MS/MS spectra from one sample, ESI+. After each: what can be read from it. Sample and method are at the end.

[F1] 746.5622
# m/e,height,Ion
57.0704,25,C4H9+
69.0703,2,
71.0858,24,C5H11+
73.0651,6,C4H9O+
85.1013,16,C6H13+
87.0442,10,C4H7O2+
89.0598,77,C4H9O2+
90.0631,2,
97.1013,2,
99.1169,3,
117.0910,7,C6H13O2+
131.0702,3,
133.0859,44,C6H13O3+
177.1121,13,C8H17O4+
179.0680,8,
183.2109,3,
184.0732,5,
221.1386,3,
259.0341,9,
287.1021,2,
315.0960,10,
333.1070,4,
343.1652,4,
371.1597,3,
389.1700,11,
445.2325,100,
Annotation?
Ion formula probably C37H80NO13+. Likely class: Organooxygen compounds. It comes off at 4.7 min.

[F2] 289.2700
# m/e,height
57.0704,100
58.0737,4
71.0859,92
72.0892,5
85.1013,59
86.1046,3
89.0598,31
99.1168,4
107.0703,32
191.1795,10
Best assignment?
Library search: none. No confident formula. Fragments with one fitting formula: 89.0598 C4H9O2+, 85.1013 C6H13+, 71.0859 C5H11+, 57.0704 C4H9+. It comes off at 4.7 min.

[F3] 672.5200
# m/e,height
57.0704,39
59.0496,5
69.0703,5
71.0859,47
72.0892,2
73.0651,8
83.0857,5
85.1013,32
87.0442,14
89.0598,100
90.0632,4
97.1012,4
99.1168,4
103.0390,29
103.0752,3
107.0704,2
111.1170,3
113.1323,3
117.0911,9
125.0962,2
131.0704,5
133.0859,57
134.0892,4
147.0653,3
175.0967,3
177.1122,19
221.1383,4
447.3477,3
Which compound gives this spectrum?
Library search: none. No confident formula. Fragments with one fitting formula: 103.0390 C4H7O3+, 89.0598 C4H9O2+, 87.0442 C4H7O2+, 85.1013 C6H13+, 71.0859 C5H11+, 59.0496 C3H7O+, 57.0704 C4H9+. It comes off at 4.7 min.

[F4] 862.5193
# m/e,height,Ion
152.9948,7,C3H6O5P+
162.9791,10,C4H4O5P+
180.9896,100,C4H6O6P+
181.9930,4,
199.0002,3,
237.0522,17,C8H14O6P+
293.1143,10,C12H22O6P+
311.1248,6,C12H24O7P+
349.1777,6,
367.1881,8,
423.2506,20,
424.2540,4,
Which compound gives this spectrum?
Ion formula probably C40H82NO14P2+. This ion alone may not settle the call. It comes off at 4.7 min.

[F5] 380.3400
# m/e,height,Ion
57.0704,26,C4H9+
71.0859,23,C5H11+
73.0651,3,
85.1013,18,C6H13+
89.0598,100,
90.0631,4,
97.1012,3,
99.1169,2,
107.0703,7,C4H11O3+
133.0860,36,
134.0893,3,
151.0966,5,C6H15O4+
177.1122,8,
195.1227,30,C8H19O5+ (C12H27N lost)
196.1262,3,
257.2476,3,
363.3109,26,C20H43O5+ (NH3 lost)
364.3141,6,
Best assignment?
Likely 3,6,9,12-Tetraoxatetracosan-1-ol, CCCCCCCCCCCCOCCOCCOCCOCCO or a close isomer (C20H42O5, [M+NH4]+). Likely class: Organooxygen compounds. It comes off at 4.7 min.
Possible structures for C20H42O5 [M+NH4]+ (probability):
  3,6,9,12-Tetraoxatetracosan-1-ol, CCCCCCCCCCCCOCCOCCOCCOCCO, p=80%
  2-[2-[2-[2-(5-methylundecoxy)ethoxy]ethoxy]ethoxy]ethanol, CCCCCCC(C)CCCCOCCOCCOCCOCCO, p=5%
  none of these, p=15%

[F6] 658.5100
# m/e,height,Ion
57.0704,33,C4H9+
69.0703,3,
71.0859,35,C5H11+
73.0651,7,C4H9O+
83.0856,2,
85.1013,22,C6H13+
87.0442,8,C4H7O2+
89.0598,100,C4H9O2+
90.0632,3,
97.1013,3,
99.1169,4,
111.1168,3,
113.1325,3,
117.0910,8,C6H13O2+
131.0706,2,
133.0860,57,C6H13O3+
134.0895,3,
177.1123,16,C8H17O4+
183.2107,4,
221.1384,3,
271.2634,3,
What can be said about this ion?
Tentatively C13-Alcohol-10-ethoxylate, CCCCCCCCCCCCCOCCOCCOCCOCCOCCOCCOCCOCCOCCOCCO or a related isomer (C33H68O11, [M+NH4]+). Likely class: Organooxygen compounds. It comes off at 4.7 min.
Possible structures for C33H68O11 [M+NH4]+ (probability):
  C13-Alcohol-10-ethoxylate, CCCCCCCCCCCCCOCCOCCOCCOCCOCCOCCOCCOCCOCCOCCO, p=38%
  CC(C)CCCCCCCCCCOCCOCCOCCOCCOCCOCCOCCOCCOCCOCCO, p=4%
  none of these, p=58%

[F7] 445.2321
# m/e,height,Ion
123.0052,1,
177.0289,5,C4H11NaO4P+
179.0679,19,C8H12NaO3+
180.0713,2,
202.9719,1,C4H5NaO6P+
213.0294,1,C7H11NaO4P+
215.0448,1,
231.0394,2,C7H13NaO5P+
233.0904,1,C8H19NaO4P+
241.0237,1,
259.0339,17,C8H13NaO6P+ (C12H26O lost)
260.0370,1,
277.0443,1,C8H15NaO7P+ (C12H24 lost)
287.1013,5,C11H21NaO5P+ (C9H18O2 lost)
288.1050,1,
289.1174,1,
315.0962,19,C12H21NaO6P+ (C8H18O lost)
316.1001,2,
333.1069,6,C12H23NaO7P+ (C8H16 lost)
334.1114,1,
343.1647,8,
344.1682,1,
345.1796,2,C15H31NaO5P+ (C5H8O2 lost)
371.1595,5,C16H29NaO6P+ (C4H10O lost)
372.1633,1,
389.1702,18,C16H31NaO7P+ (C4H8 lost)
390.1737,4,
445.2327,100,C20H39NaO7P+ (precursor)
Identity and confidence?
[M+Na]+ of C20H39O7P; best candidate, uncertain: dibutyl 2-dibutoxyphosphorylbutanedioate, CCCCOC(=O)CC(C(=O)OCCCC)P(=O)(OCCCC)OCCCC. Likely class: Organic phosphonic acids and derivatives. It comes off at 4.7 min.
Possible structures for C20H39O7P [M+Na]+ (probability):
  dibutyl 2-dibutoxyphosphorylbutanedioate, CCCCOC(=O)CC(C(=O)OCCCC)P(=O)(OCCCC)OCCCC, p=54%
  CC(C)COC(=O)CC(C(=O)OCC(C)C)P(=O)(OCC(C)C)OCC(C)C (in silico), p=6%
  none of these, p=40%

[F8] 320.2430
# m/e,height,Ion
57.0704,7,C4H9+
71.0131,12,C3H3O2+
89.0234,100,C3H5O3+
90.0267,3,
145.0860,48,C7H13O3+ (C9H21NO2 lost)
146.0893,4,
201.1485,3,
What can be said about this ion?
[M+NH4]+ of C16H30O5; best candidate, uncertain: dibutyl 2-butoxybutanedioate, CCCCOC(=O)CC(OCCCC)C(=O)OCCCC. It comes off at 4.7 min.
Possible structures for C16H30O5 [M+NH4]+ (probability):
  dibutyl 2-butoxybutanedioate, CCCCOC(=O)CC(OCCCC)C(=O)OCCCC, p=55%
  bis(2-methylpropyl) 2-(2-methylpropoxy)butanedioate, CC(C)COC(=O)CC(OCC(C)C)C(=O)OCC(C)C, p=15%
  bis(2-methylpropyl) 2-butoxybutanedioate, CCCCOC(CC(=O)OCC(C)C)C(=O)OCC(C)C, p=4%
  none of these, p=26%

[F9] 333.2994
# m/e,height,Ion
57.0704,100,C4H9+
58.0738,4,
69.0703,3,
71.0859,96,C5H11+
72.0892,4,
85.1013,62,C6H13+
86.1047,3,
89.0598,96,
90.0630,3,
91.0543,3,
99.1168,5,C7H15+
105.0336,4,
107.0703,5,C4H11O3+
113.1326,3,
133.0860,20,
149.0599,45,
150.0633,7,
151.0966,53,C6H15O4+ (C13H26 lost)
152.1000,4,
Best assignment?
Tentatively 2-[2-(2-tridecoxyethoxy)ethoxy]ethanol, CCCCCCCCCCCCCOCCOCCOCCO or a related isomer (C19H40O4, [M+H]+). Likely class: Organooxygen compounds. It comes off at 4.7 min.
Possible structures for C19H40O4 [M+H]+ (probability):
  2-[2-(2-tridecoxyethoxy)ethoxy]ethanol, CCCCCCCCCCCCCOCCOCCOCCO, p=65%
  2-[2-[2-(11-methyldodecoxy)ethoxy]ethoxy]ethanol, CC(C)CCCCCCCCCCOCCOCCOCCO, p=4%
  none of these, p=31%

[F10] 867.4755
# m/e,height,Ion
177.0289,2,
179.0679,9,C8H12NaO3+
259.0339,9,C8H13NaO6P+
287.1012,3,
315.0959,12,C12H21NaO6P+
333.1068,4,
343.1650,4,
371.1599,3,
389.1702,11,
445.2327,100,
446.2360,19,
Annotation?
Ion formula probably C40H78NaO14P2+. It comes off at 4.7 min.

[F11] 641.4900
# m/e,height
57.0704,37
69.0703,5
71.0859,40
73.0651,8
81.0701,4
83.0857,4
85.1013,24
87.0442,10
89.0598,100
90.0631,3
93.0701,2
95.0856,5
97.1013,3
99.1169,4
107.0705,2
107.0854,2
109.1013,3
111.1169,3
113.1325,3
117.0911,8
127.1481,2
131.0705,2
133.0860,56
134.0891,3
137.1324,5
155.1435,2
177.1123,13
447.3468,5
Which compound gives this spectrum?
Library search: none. No confident formula. Fragments with one fitting formula: 95.0856 C7H11+, 89.0598 C4H9O2+, 87.0442 C4H7O2+, 85.1013 C6H13+, 71.0859 C5H11+, 57.0704 C4H9+. It comes off at 4.7 min.

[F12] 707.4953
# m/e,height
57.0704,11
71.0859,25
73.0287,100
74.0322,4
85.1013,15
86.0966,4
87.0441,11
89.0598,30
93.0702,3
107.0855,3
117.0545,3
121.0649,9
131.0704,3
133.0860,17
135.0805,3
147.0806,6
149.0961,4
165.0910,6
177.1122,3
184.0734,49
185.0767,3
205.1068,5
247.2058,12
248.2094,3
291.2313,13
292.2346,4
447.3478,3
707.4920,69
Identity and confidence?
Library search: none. No confident formula. Fragments with one fitting formula: 89.0598 C4H9O2+, 87.0441 C4H7O2+, 85.1013 C6H13+, 73.0287 C3H5O2+, 71.0859 C5H11+, 57.0704 C4H9+. It comes off at 4.7 min.

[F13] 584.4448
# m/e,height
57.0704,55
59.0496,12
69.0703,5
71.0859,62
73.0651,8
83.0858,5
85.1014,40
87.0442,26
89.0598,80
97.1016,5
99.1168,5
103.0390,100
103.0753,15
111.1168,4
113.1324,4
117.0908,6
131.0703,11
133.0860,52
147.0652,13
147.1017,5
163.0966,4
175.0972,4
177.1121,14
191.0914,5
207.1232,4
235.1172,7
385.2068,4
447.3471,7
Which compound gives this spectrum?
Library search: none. No confident formula. Fragments with one fitting formula: 103.0390 C4H7O3+, 99.1168 C7H15+, 89.0598 C4H9O2+, 87.0442 C4H7O2+, 85.1014 C6H13+, 73.0651 C4H9O+, 71.0859 C5H11+, 69.0703 C5H9+, 59.0496 C3H7O+, 57.0704 C4H9+. It comes off at 4.7 min.

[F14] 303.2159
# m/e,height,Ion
57.0704,9,C4H9+
71.0131,16,C3H3O2+
89.0234,100,C3H5O3+
90.0267,3,
145.0860,27,C7H13O3+ (C9H18O2 lost)
146.0893,2,
Annotation?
[M+H]+ of C16H30O5; best candidate, uncertain: dibutyl 2-butoxybutanedioate, CCCCOC(=O)CC(OCCCC)C(=O)OCCCC. It comes off at 4.7 min.
Possible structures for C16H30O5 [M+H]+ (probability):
  dibutyl 2-butoxybutanedioate, CCCCOC(=O)CC(OCCCC)C(=O)OCCCC, p=60%
  bis(2-methylpropyl) 2-(2-methylpropoxy)butanedioate, CC(C)COC(=O)CC(OCC(C)C)C(=O)OCC(C)C, p=9%
  none of these, p=31%

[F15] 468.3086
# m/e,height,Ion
134.9840,3,
152.9948,10,C3H6O5P+
162.9792,14,C4H4O5P+
180.9897,100,C4H6O6P+
181.9930,4,
199.0002,3,
237.0523,16,C8H14O6P+
293.1144,7,
311.1249,6,C12H24O7P+ (C10H23N lost)
349.1777,3,
367.1881,6,C16H32O7P+ (C6H15N lost)
423.2507,5,C20H40O7P+ (C2H7N lost)
Identity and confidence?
Likely formula C22H43O7P ([M+NH4]+, ion C22H47NO7P+). It comes off at 4.7 min.

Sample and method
Source: Homo sapiens
Instrument: Q Exactive
Method: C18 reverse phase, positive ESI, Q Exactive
Time: day 2
Material: oral cavity swab
Extract: ethanol-water (9:1)
Repository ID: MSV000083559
